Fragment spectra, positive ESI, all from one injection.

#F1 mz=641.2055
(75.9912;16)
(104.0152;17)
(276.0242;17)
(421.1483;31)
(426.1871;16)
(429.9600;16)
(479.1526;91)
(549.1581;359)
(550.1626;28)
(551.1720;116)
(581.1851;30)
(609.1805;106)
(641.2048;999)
No confident formula. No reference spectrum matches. tR 64 s.

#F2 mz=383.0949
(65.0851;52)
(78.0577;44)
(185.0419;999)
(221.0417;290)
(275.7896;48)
No confident formula. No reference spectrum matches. tR 70 s.

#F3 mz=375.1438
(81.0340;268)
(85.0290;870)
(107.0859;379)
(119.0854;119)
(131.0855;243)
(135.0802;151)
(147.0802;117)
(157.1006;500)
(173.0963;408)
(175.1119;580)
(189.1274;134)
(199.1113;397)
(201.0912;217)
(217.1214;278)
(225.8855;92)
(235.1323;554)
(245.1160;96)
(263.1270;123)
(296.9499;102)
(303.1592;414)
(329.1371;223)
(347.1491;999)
Small ions: 147.0802 C10H11O+, 131.0855 C10H11+, 119.0854 C9H11+, 107.0859 C8H11+, 85.0290 C4H5O2+, 81.0340 C5H5O+. No confident formula. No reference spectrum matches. tR 77 s.

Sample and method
Organism or sample type: Euphorbiaceae
Acquired on: Q-Exactive Plus
Preparation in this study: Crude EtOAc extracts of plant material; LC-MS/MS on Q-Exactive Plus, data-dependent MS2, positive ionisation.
Sample metadata: material: plant crude extract; setting: New Caledonia; method: Q-Exactive Plus, ddMS2, positive mode; extract: ethyl acetate
Study: New Caledonian Euphorbiaceae part2
